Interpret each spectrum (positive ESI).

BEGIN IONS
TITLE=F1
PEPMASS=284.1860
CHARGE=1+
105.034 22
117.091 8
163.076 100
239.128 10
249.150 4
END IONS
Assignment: Best ion formula, uncertain: C15H26NO4+. Some main peaks are unassigned, so the spectrum may be mixed. Retention time: 7.4 min.

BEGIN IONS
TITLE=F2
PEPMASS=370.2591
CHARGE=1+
83.086 33 C6H11+
205.123 54
219.139 11
233.117 62
237.112 11
245.153 11
251.128 12
261.185 50 C17H25O2+
271.170 14 C18H23O2+ loss of C2H13NO3
289.180 37 C18H25O3+ loss of C2H11NO2
296.331 18
307.191 100 C18H27O4+ loss of C2H9NO
325.202 20 C18H29O5+ loss of C2H7N
334.236 22
END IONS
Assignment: Ion C20H36NO5+, likely [M+NH4]+ of C20H32O5; structure open. Retention time: 8.4 min.

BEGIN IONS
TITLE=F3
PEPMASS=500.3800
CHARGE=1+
99.081 5 C6H11O+
101.096 5 C6H13O+
115.076 16 C6H11O2+
117.091 100 C6H13O2+
175.133 45 C9H19O3+
233.175 22 C12H25O4+
291.217 5
483.354 7 C24H51O9+ loss of NH3
END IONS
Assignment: [M+NH4]+ of C24H50O9, probably PPG (8), CC(O)COC(C)COC(C)COC(C)COC(C)COC(C)COC(C)COC(C)CO. Likely class: Organooxygen compounds. Retention time: 7.7 min.
Chance of each structure for C24H50O9 [M+NH4]+: PPG (8), CC(O)COC(C)COC(C)COC(C)COC(C)COC(C)COC(C)COC(C)CO, p=77%; OCCCOCCCOCCCOCCCOCCCOCCCOCCCOCCCO, p=5%; CC(O)COC(C)COC(C)COC(C)COCC(C)OCC(C)OCC(C)OCC(C)O, p=4%; not listed, p=14%

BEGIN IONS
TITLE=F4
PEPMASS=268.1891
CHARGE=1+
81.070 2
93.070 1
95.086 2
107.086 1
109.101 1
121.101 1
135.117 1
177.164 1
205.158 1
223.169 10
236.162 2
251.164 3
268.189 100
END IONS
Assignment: Losses from the precursor: CH4O to 236.162. By mass alone: 135.117 C10H15+, 121.101 C9H13+, 109.101 C8H13+, 107.086 C8H11+, 95.086 C7H11+, 93.070 C7H9+, 81.070 C6H9+. Retention time: 7.5 min.

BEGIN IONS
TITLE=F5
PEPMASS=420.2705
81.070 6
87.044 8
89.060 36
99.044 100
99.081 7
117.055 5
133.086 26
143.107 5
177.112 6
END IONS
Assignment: Tentative formulas, best first: C19H38N3O7+, score 0.33. By mass alone: 143.107 C8H15O2+, 99.081 C6H11O+, 99.044 C5H7O2+, 89.060 C4H9O2+, 87.044 C4H7O2+, 81.070 C6H9+. Often a marker: 89.060 (polyethylene glycol unit); isomers are possible. Retention time: 6.9 min.

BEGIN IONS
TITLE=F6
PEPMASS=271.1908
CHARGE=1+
93.070 23 C7H9+
107.086 22 C8H11+
109.101 34 C8H13+
119.086 15 C9H11+
121.065 25 C8H9O+
133.101 86
139.076 10 C8H11O2+
151.112 26 C10H15O+
153.091 15 C9H13O2+
161.096 26
179.107 100
189.164 24 C14H21+ loss of CH6O4
197.117 47 C11H17O3+ loss of C4H10O
235.170 35 C15H23O2+ loss of 2 H2O
END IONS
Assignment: Ion C15H27O4+, likely [M+H]+ of C15H26O4; structure open. Retention time: 7.0 min.

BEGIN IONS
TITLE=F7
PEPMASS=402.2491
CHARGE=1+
85.065 15 C5H9O+
87.044 100 C4H7O2+
105.070 16 C8H9+
135.080 17 C9H11O+
145.049 14 C6H9O4+
149.060 13 C9H9O2+
175.096 19 C8H15O4+
179.107 13 C11H15O2+
191.084 13
191.107 16 C12H15O2+
271.170 18 C18H23O2+
289.180 39 C18H25O3+
307.190 57 C18H27O4+ loss of C2H9NO3
325.201 35 C18H29O5+ loss of C2H7NO2
END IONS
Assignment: Best ion formula, uncertain: C20H36NO7+. Retention time: 7.9 min.

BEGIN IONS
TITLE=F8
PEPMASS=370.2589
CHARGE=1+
83.086 30 C6H11+
203.144 23 C14H19O+
205.123 56
217.159 32
233.117 49
245.154 23
249.148 23
251.128 46
261.185 35 C17H25O2+
263.164 31
267.160 44 C15H23O4+
289.181 37 C18H25O3+ loss of C2H11NO2
307.191 100 C18H27O4+ loss of C2H9NO
325.201 94 C18H29O5+ loss of C2H7N
END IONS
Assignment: Ion C20H36NO5+, likely [M+NH4]+ of C20H32O5; structure open. Retention time: 8.2 min.

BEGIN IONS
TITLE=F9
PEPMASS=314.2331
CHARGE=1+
83.049 37 C5H7O+
107.086 12 C8H11+
135.080 9 C9H11O+
149.096 24 C10H13O+
177.091 34
180.968 15
193.122 9
195.102 29
205.159 15 C14H21O+
215.143 8 C15H19O+ loss of C2H13NO3
233.153 40 C15H21O2+ loss of C2H11NO2
251.164 100 C15H23O3+ loss of C2H9NO
269.175 11 C15H25O4+ loss of C2H7N
278.219 10
END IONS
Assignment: Ion C17H32NO4+, likely [M+NH4]+ of C17H28O4; structure open. Retention time: 6.7 min.

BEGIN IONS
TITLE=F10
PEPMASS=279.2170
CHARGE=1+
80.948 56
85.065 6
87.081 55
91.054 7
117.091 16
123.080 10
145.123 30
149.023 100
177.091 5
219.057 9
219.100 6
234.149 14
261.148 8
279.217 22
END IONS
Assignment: Ion C14H31O5+, likely [M+H]+ of C14H30O5; structure open. Retention time: 6.3 min.

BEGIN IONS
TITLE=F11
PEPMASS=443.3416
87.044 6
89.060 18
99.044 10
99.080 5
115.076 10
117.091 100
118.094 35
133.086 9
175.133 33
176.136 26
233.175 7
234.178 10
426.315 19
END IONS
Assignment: Ion C21H48NO8+, likely [M+NH4]+ of C21H44O8; structure open. What was isolated is the M+1 isotope of that ion. Retention time: 6.8 min.

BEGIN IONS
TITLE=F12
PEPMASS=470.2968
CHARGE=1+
81.070 6 C6H9+
87.044 7 C4H7O2+
89.060 41 C4H9O2+
99.044 100 C5H7O2+
99.081 20 C6H11O+
117.055 9 C5H9O3+
133.086 34
143.107 4 C8H15O2+
177.112 5 C8H17O4+
453.270 13 C21H41O10+ loss of NH3
END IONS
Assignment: Ion C21H44NO10+, likely [M+NH4]+ of C21H40O10; structure open. Retention time: 6.2 min.

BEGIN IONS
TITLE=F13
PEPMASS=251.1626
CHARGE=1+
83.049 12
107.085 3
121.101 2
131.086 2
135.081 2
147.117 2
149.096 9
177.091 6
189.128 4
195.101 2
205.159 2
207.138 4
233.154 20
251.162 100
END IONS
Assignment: By mass alone: 149.096 C10H13O+, 147.117 C11H15+, 135.081 C9H11O+, 131.086 C10H11+, 121.101 C9H13+, 107.085 C8H11+, 83.049 C5H7O+. Retention time: 6.9 min.

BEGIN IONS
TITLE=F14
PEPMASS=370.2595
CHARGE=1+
87.044 14 C4H7O2+
89.060 13
107.086 18 C8H11+
123.117 24 C9H15+
131.070 13 C6H11O3+
233.118 19
251.128 19
261.185 20 C17H25O2+
263.165 13
271.170 17 C18H23O2+ loss of C2H13NO3
289.181 32 C18H25O3+ loss of C2H11NO2
307.191 65 C18H27O4+ loss of C2H9NO
325.201 26 C18H29O5+ loss of C2H7N
370.259 100 C20H36NO5+ (precursor)
END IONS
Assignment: Ion C20H36NO5+, likely [M+NH4]+ of C20H32O5; structure open. Retention time: 7.8 min.

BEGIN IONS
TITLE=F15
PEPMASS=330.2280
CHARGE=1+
114.092 13
115.095 6
165.091 8 C10H13O2+
171.158 6
175.148 6 C13H19+
198.149 8 C11H20NO2+
199.152 13
203.143 22 C14H19O+
211.098 6
221.154 21 C14H21O2+
249.149 29 C15H21O3+ loss of C2H11NO2
267.159 100 C15H23O4+ loss of C2H9NO
285.170 16 C15H25O5+ loss of C2H7N
330.225 12 C17H32NO5+ (precursor)
END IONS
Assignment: Tentatively Arteether, CCOC1OC2OC3(C)CCC4C(C)CCC(C1C)C24OO3 (C17H28O5, [M+NH4]+). Retention time: 5.9 min.
Chance of each structure for C17H28O5 [M+NH4]+: Arteether, CCOC1OC2OC3(C)CCC4C(C)CCC(C1C)C24OO3, p=61%; ethyl 4,5-dioxo-2,3-dipentyloxolane-2-carboxylate, CCCCCC1C(=O)C(=O)OC1(CCCCC)C(=O)OCC, p=5%; CCOC1CC2C(C)CCC3C(C)COC4OC1(C)OOC432, p=4%; not listed, p=30%

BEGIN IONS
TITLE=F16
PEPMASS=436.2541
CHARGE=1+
83.049 6 C5H7O+
101.060 7 C5H9O2+
111.044 38 C6H7O2+
115.075 6 C6H11O2+
129.055 14 C6H9O3+
143.070 11 C7H11O3+
147.065 4 C6H11O4+
161.081 5 C7H13O4+
169.086 6 C9H13O3+
187.097 23 C9H15O4+
201.112 100 C10H17O4+
259.154 39 C13H23O5+
END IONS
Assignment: [M+NH4]+ of C20H34O9; probably (AA-BD)2 linear, O=C(O)CCCCC(=O)OCCCCOC(=O)CCCCC(=O)OCCCCO or a near isomer. Retention time: 8.2 min.

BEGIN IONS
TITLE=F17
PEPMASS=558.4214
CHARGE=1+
99.081 6 C6H11O+
115.076 18 C6H11O2+
117.091 100 C6H13O2+
175.133 43 C9H19O3+
233.175 20 C12H25O4+
291.217 5 C15H31O5+
541.392 4
END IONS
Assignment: Tentatively PPG (9), CC(O)COC(C)COC(C)COC(C)COC(C)COC(C)COC(C)COC(C)COC(C)CO (C27H56O10, [M+NH4]+). Likely class: Organooxygen compounds. Retention time: 8.3 min.
Chance of each structure for C27H56O10 [M+NH4]+: PPG (9), CC(O)COC(C)COC(C)COC(C)COC(C)COC(C)COC(C)COC(C)COC(C)CO, p=67%; not listed, p=33%

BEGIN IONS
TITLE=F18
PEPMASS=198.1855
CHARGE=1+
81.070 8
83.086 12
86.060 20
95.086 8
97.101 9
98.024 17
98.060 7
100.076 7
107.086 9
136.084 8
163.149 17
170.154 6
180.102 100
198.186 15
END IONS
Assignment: Best ion formula, uncertain: C12H24NO+. Retention time: 6.5 min.

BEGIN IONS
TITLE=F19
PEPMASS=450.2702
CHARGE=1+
87.044 13 C4H7O2+
89.060 16 C4H9O2+
99.044 13 C5H7O2+
101.060 6 C5H9O2+
111.044 13 C6H7O2+
129.055 12 C6H9O3+
133.086 11
147.065 6 C6H11O4+
187.097 100 C9H15O4+
195.102 5 C11H15O3+
239.128 17 C13H19O4+
259.154 25 C13H23O5+
387.201 16 C19H31O8+ loss of C2H9NO
450.271 5 C21H40NO9+ (precursor)
END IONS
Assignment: Best ion formula, uncertain: C21H40NO9+. Retention time: 6.9 min.

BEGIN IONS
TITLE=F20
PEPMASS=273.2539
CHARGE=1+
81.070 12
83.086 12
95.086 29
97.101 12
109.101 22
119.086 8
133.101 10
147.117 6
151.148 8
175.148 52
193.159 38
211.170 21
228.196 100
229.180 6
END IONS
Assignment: Tentative formulas, best first: C15H33N2O2+, score 0.16. Losses from the precursor: C2H7N to 228.196. By mass alone: 151.148 C11H19+, 109.101 C8H13+, 97.101 C7H13+, 95.086 C7H11+, 83.086 C6H11+, 81.070 C6H9+. Retention time: 8.0 min.

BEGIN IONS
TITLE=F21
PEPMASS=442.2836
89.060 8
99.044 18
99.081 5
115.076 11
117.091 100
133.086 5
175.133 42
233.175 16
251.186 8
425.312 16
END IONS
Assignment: Tentative formulas, best first: C20H44NO7S+, score 0.17. By mass alone: 117.091 C6H13O2+, 115.076 C6H11O2+, 99.081 C6H11O+, 99.044 C5H7O2+, 89.060 C4H9O2+. Retention time: 6.9 min.

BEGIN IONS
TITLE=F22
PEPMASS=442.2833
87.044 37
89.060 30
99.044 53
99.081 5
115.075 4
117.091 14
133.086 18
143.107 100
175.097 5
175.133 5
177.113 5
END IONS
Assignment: Tentative formulas, best first: C20H44NO7S+, score 0.14. By mass alone: 143.107 C8H15O2+, 117.091 C6H13O2+, 99.044 C5H7O2+, 89.060 C4H9O2+, 87.044 C4H7O2+. Often a marker: 89.060 (polyethylene glycol unit); isomers are possible. Retention time: 7.1 min.

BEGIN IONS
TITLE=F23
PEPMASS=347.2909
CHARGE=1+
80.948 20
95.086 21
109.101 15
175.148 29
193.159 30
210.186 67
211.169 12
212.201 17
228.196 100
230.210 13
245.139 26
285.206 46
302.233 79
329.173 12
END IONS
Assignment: Tentative formulas, best first: C18H39N2O4+, score 0.11. Losses from the precursor: C2H7N to 302.233. By mass alone: 109.101 C8H13+, 95.086 C7H11+. Retention time: 7.7 min.

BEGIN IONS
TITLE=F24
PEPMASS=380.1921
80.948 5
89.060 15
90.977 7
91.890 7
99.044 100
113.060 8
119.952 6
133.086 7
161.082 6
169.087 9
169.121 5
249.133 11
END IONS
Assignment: Tentative formulas, best first: C16H30NO9+, score 0.68. If right, neutral C16H26O9, [M+NH4]+. If C16H30NO9+: main product ions: 249.133 C11H21O6+, 169.087 C9H13O3+, 161.082 C7H13O4+, 113.060 C6H9O2+, 99.044 C5H7O2+, 89.060 C4H9O2+. Retention time: 6.3 min.

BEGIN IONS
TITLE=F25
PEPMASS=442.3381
89.060 5 C4H9O2+ (*COC(C)CO)
99.044 6 C5H7O2+
99.081 5 C6H11O+
115.075 8 C6H11O2+
117.091 100 C6H13O2+
175.133 43 C9H19O3+
233.175 13 C12H25O4+
251.186 6 C12H27O5+
425.311 15 C21H45O8+ loss of NH3
END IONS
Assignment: [M+NH4]+ of C21H44O8, probably PPG (7), CC(O)COC(C)COC(C)COC(C)COC(C)COC(C)COC(C)CO. Likely class: Organooxygen compounds. Retention time: 6.8 min.
Chance of each structure for C21H44O8 [M+NH4]+: PPG (7), CC(O)COC(C)COC(C)COC(C)COC(C)COC(C)COC(C)CO, p=76%; CC(O)COCC(C)OCC(C)OCC(C)OCC(C)OCC(C)OCC(C)O, p=4%; not listed, p=20%

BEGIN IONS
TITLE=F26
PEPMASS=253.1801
99.044 88 C5H7O2+
107.086 97 C8H11+
109.101 48 C8H13+
123.081 35 C8H11O+
133.101 38
135.080 34 C9H11O+
147.117 44 C11H15+
153.091 69 C9H13O2+
175.112 46 C12H15O+ loss of C3H10O2
193.123 41 C12H17O2+ loss of C3H8O
217.123 58
235.133 100
235.169 65 C15H23O2+ loss of H2O
253.180 37 C15H25O3+ (precursor)
END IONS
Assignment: Ion C15H25O3+, likely [M+H]+ of C15H24O3; structure open. Retention time: 7.5 min.

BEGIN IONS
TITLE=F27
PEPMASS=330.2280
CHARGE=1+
137.133 53 C10H17+
139.076 11 C8H11O2+
165.091 28 C10H13O2+
193.086 24
195.138 15 C12H19O2+
203.143 13 C14H19O+
211.097 77
221.154 15 C14H21O2+
227.128 91 C12H19O4+
241.144 31 C13H21O4+ loss of C4H11NO
249.149 18 C15H21O3+ loss of C2H11NO2
267.159 57 C15H23O4+ loss of C2H9NO
285.170 100 C15H25O5+ loss of C2H7N
330.228 18 C17H32NO5+ (precursor)
END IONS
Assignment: Ion C17H32NO5+, likely [M+NH4]+ of C17H28O5; structure open. Retention time: 6.1 min.

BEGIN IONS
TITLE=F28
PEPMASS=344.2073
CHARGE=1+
86.060 9
89.060 6 C4H9O2+
119.086 7 C9H11+
133.086 5
133.101 4
165.091 7 C10H13O2+
169.050 31 C8H9O4+
179.107 8 C11H15O2+
207.102 15
225.112 100 C12H17O4+
249.148 5 C15H21O3+ loss of C2H9NO3
284.240 7
291.195 7
309.170 15 C17H25O5+ loss of H2O + NH3
END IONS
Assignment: Best ion formula, uncertain: C17H30NO6+. Retention time: 7.3 min.
Chance of each structure for C17H26O6 [M+NH4]+: CC(=O)OC1C=C(CO)C(=O)C(OC(=O)CC(C)C)C1C(C)C, p=13%; not listed, p=87%

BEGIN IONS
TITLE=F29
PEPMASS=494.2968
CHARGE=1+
83.049 13 C5H7O+
89.060 14 C4H9O2+
99.044 17 C5H7O2+
101.060 39 C5H9O2+
111.044 79 C6H7O2+
129.055 61 C6H9O3+
147.065 32 C6H11O4+
169.086 19 C9H13O3+
183.101 21 C10H15O3+
187.097 31 C9H15O4+
201.112 72 C10H17O4+
259.156 14
387.202 100
459.259 49 C23H39O9+ loss of H2O + NH3
END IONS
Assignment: Ion C23H44NO10+, likely [M+NH4]+ of C23H40O10; structure open. Retention time: 7.8 min.

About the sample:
Source given for the study: Ocean Environmental Samples
Acquired on: Q Exactive
Method: Q Exactive
Title: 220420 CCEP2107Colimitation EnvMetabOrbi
Tags: Ocean
